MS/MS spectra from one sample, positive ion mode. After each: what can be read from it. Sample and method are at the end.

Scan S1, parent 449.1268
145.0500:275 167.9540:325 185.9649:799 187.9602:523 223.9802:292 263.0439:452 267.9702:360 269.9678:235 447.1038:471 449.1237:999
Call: No confident match or formula. Elutes at 109 s.

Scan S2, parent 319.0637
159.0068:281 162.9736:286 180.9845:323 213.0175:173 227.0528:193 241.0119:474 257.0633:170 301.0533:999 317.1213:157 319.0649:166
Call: Mass differences fit H2O to 301.0533. Elutes at 109 s.

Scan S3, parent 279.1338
86.0608:65[C4H8NO+] 101.0240:69[C4H5O3+] 105.0375:112 120.0812:880[C8H10N+] 121.0846:71 129.0550:70[C6H9O3+] 132.0660:999[C5H10NO3+] 145.0498:236[C6H9O4+] 199.0604:226 245.0655:181
Call: Tentatively NC(Cc1ccccc1)C(=O)N1CC(O)CC1C(=O)O or a related isomer (C14H18N2O4, [M+H]+). Likely class: Carboxylic acids and derivatives. (p = 0.56). Elutes at 109 s.
Chance of each structure for C14H18N2O4 [M+H]+: NC(Cc1ccccc1)C(=O)N1CC(O)CC1C(=O)O: 0.56 | NC(Cc1ccccc1)C(=O)OC1CCNC1C(=O)O: 0.05 | none of these: 0.39

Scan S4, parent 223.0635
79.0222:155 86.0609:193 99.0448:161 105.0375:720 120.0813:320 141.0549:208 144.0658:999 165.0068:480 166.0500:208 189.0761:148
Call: Mass differences fit H2S to 189.0761. By mass alone: 144.0658 C6H10NO3+, 120.0813 C8H10N+, 99.0448 C5H7O2+. Commonly read as 120.0813 (phenylalanine immonium), though other structures fit. Elutes at 109 s.

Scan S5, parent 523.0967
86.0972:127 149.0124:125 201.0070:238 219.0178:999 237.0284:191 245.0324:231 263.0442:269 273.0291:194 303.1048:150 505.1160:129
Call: By mass alone: 86.0972 C5H12N+. Elutes at 109 s.

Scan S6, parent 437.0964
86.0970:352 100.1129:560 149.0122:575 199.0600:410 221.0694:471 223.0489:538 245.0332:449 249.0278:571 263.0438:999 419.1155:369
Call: By mass alone: 100.1129 C6H14N+, 86.0970 C5H12N+. Commonly read as 86.0970 (leucine or isoleucine immonium), though other structures fit. Elutes at 109 s.

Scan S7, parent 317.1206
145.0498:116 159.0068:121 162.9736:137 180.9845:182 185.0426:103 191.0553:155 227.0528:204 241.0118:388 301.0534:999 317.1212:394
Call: Not annotated. Elutes at 110 s.

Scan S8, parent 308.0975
101.0240:166[C4H5O3+] 101.0604:289[C5H9O2+] 117.0550:335[C5H9O3+] 145.0498:999[C6H9O4+] 175.0603:205[C7H11O5+] 203.0553:217[C8H11O6+] 257.0656:167 273.0607:238[C11H13O8+] 275.0768:196 275.1127:683
Call: Ion formula probably C11H18NO9+. (p = 0.77). Elutes at 110 s.

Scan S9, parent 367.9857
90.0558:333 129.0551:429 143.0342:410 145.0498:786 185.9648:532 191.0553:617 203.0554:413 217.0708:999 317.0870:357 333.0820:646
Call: By mass alone: 90.0558 C3H8NO2+. Elutes at 110 s.

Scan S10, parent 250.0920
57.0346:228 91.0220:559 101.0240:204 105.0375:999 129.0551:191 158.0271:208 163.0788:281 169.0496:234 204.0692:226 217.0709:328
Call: By mass alone: 101.0240 C4H5O3+, 57.0346 C3H5O+. Elutes at 110 s.

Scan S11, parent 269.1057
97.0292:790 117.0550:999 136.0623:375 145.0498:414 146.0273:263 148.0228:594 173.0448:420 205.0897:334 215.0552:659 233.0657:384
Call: Mass differences fit CH2O2 + H2O to 205.0897. By mass alone: 117.0550 C5H9O3+, 97.0292 C5H5O2+. Elutes at 111 s.

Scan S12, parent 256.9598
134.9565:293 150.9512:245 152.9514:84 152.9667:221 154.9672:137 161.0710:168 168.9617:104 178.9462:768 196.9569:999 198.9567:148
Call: Reads as inorganic or metal-containing ion. (p = 0.80). Elutes at 111 s.

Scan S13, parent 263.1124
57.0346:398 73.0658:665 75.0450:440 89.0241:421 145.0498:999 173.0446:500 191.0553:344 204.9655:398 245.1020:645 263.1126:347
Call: Mass differences fit H2O to 245.1020. By mass alone: 89.0241 C3H5O3+, 75.0450 C3H7O2+, 73.0658 C4H9O+, 57.0346 C3H5O+. Elutes at 111 s.

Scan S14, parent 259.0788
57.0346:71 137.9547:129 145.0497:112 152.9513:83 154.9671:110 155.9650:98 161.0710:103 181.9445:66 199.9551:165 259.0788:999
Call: By mass alone: 57.0346 C3H5O+. Elutes at 111 s.

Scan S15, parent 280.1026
105.0375:94 120.0812:770[C8H10N+] 121.0847:75 129.0552:87[C6H9O3+] 132.0660:999[C5H10NO3+] 133.0693:72 136.0761:99[C8H10NO+] 145.0498:364[C6H9O4+] 199.0605:319[C9H11O5+] 245.0656:424[C10H13O7+]
Call: Ion formula probably C10H18NO8+. (p = 0.55). Elutes at 112 s.

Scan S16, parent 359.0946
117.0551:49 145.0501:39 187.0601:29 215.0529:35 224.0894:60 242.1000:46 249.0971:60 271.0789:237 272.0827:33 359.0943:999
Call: By mass alone: 117.0551 C5H9O3+. Ranked ion formulas (unconfirmed): C13H20NaO10+ 0.20. Elutes at 112 s.

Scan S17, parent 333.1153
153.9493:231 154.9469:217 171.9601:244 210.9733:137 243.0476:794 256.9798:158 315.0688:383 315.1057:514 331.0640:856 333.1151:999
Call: Ion formula probably C12H22NaO9+. Elutes at 112 s.

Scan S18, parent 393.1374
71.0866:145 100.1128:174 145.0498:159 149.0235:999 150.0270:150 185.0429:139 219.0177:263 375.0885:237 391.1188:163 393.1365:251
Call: By mass alone: 100.1128 C6H14N+, 71.0866 C5H11+. Elutes at 112 s.

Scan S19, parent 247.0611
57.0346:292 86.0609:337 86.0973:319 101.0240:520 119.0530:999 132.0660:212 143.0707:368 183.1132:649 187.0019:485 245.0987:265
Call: By mass alone: 132.0660 C5H10NO3+, 101.0240 C4H5O3+, 86.0973 C5H12N+, 86.0609 C4H8NO+, 57.0346 C3H5O+. Commonly read as 86.0973 (leucine or isoleucine immonium), though other structures fit. Elutes at 112 s.

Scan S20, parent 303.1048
231.0476:668[C7H12NaO7+] 232.0512:60 239.0525:36 285.0583:55 303.1052:999[precursor]
Call: Ion C11H20NaO8+, likely [M+Na]+ of C11H20O8; structure open. (p = 0.72). Elutes at 113 s.

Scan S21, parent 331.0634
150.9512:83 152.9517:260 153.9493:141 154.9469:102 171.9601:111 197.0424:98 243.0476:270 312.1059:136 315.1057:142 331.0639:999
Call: Ion formula probably C11H16NaO10+. Another ion of the same compound would help confirm this. Elutes at 113 s.

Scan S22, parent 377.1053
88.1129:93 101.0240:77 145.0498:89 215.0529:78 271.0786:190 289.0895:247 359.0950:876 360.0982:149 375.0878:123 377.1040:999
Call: Mass differences fit H2O to 359.0950. By mass alone: 101.0240 C4H5O3+, 88.1129 C5H14N+. Elutes at 113 s.

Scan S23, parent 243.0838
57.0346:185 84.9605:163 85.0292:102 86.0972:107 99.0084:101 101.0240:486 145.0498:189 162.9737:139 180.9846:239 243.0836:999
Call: By mass alone: 101.0240 C4H5O3+, 85.0292 C4H5O2+, 57.0346 C3H5O+. Elutes at 113 s.

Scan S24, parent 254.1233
93.0554:223[C3H9O3+] 103.0396:189[C4H7O3+] 105.0375:335 117.0550:999[C5H9O3+] 119.0529:849 145.0498:274[C6H9O4+] 152.9516:135 176.9509:143 194.9614:143 195.9601:132
Call: Ion formula probably C9H20NO7+. (p = 0.61). Elutes at 113 s.

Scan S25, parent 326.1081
57.0346:141[C3H5O+] 75.0450:206[C3H7O2+] 89.0241:247[C3H5O3+] 101.0240:368[C4H5O3+] 145.0498:471[C6H9O4+] 173.0447:259[C7H9O5+] 175.0603:999[C7H11O5+] 191.0553:810[C7H11O6+] 273.0606:594[C11H13O8+] 291.0712:761[C11H15O9+]
Call: Ion C11H20NO10+, likely [M+NH4]+ of C11H16O10; structure open. (p = 0.80). Elutes at 113 s.

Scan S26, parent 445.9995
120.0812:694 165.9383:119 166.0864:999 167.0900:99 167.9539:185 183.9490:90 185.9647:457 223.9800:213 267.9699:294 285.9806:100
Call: Reads as inorganic or metal-containing ion. (p = 0.80). Elutes at 113 s.

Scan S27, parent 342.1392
57.0346:42[C3H5O+] 73.0658:65[C4H9O+] 101.0604:392[C5H9O2+] 117.0550:999[C5H9O3+] 145.0498:178[C6H9O4+] 163.0602:43[C6H11O5+] 191.0553:49[C7H11O6+] 217.1072:58[C10H17O5+] 289.0920:74[C12H17O8+] 307.1028:54[C12H19O9+]
Call: Ion C12H24NO10+, likely [M+NH4]+ of C12H20O10; structure open. (p = 0.78). Elutes at 114 s.

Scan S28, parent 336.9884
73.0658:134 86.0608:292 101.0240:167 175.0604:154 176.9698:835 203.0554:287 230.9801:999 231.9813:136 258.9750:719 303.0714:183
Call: Reads as inorganic or metal-containing ion. (p = 0.80). Elutes at 114 s.

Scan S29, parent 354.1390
89.0242:146[C3H5O3+] 111.0445:135[C6H7O2+] 117.0550:134[C5H9O3+] 129.0551:550[C6H9O3+] 145.0498:242[C6H9O4+] 173.0447:140[C7H9O5+] 185.0812:112[C9H13O4+] 191.0553:999[C7H11O6+] 203.0917:203[C9H15O5+] 319.1025:331[C13H19O9+]
Call: Ion C13H24NO10+, likely [M+NH4]+ of C13H20O10; structure open. (p = 0.77). Elutes at 114 s.

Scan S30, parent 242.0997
84.0452:230[C4H6NO+] 84.9605:418 114.0554:648[C5H8NO2+] 121.0289:234[C7H5O2+] 162.9737:474 169.0609:428 180.9846:880 183.0632:627[C7H12NaO4+] 186.1128:797 242.1001:999[precursor]
Call: Ion formula probably C9H17NNaO5+. Another ion of the same compound would help confirm this. (p = 0.79). Elutes at 114 s.

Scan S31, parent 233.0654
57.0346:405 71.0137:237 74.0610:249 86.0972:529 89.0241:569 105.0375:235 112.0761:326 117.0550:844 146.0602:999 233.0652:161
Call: Mass differences fit C6H10O5 to 71.0137, C6H8O6 to 57.0346. By mass alone: 117.0550 C5H9O3+, 89.0241 C3H5O3+, 74.0610 C3H8NO+, 71.0137 C3H3O2+, 57.0346 C3H5O+. Elutes at 114 s.

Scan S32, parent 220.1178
86.0608:119[C4H8NO+] 90.0558:999[C3H8NO2+] 103.0760:90[C5H11O2+] 116.0346:165[C4H6NO3+] 116.0710:74[C5H10NO2+] 174.0586:526 175.0867:94 184.0971:263[C9H14NO3+] 202.1076:389[C9H16NO4+] 220.1180:379[precursor]
Call: Likely pantothenic acid, CC(C)(CO)C(O)C(=O)NCCC(=O)O (C9H17NO5, [M+H]+). Likely class: Organooxygen compounds. (p = 0.87). Elutes at 115 s.
Chance of each structure for C9H17NO5 [M+H]+: pantothenic acid, CC(C)(CO)C(O)C(=O)NCCC(=O)O: 0.87 | none of these: 0.13

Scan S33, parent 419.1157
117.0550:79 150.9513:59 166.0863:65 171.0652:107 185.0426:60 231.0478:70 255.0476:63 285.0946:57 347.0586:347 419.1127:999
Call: By mass alone: 117.0550 C5H9O3+. Elutes at 115 s.

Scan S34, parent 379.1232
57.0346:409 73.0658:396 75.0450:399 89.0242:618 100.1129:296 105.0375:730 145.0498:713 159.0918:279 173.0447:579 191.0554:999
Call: By mass alone: 159.0918 C10H11N2+, 100.1129 C6H14N+, 89.0242 C3H5O3+, 75.0450 C3H7O2+, 73.0658 C4H9O+, 57.0346 C3H5O+. Commonly read as 159.0918 (tryptophan immonium), though other structures fit. Elutes at 116 s.

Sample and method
Source: Fusarium fujikuroi
Acquired on: Q Exactive
Study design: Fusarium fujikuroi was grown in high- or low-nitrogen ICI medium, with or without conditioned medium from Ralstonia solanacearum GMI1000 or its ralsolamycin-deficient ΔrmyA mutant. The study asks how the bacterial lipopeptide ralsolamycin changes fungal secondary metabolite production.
This injection: treatment: conditioned medium of R. solanacearum ΔrmyA mutant (no ralsolamycin); material: culture extract; medium: high-nitrogen ICI medium (60 mM NH4NO3)
Dataset: Fusarium
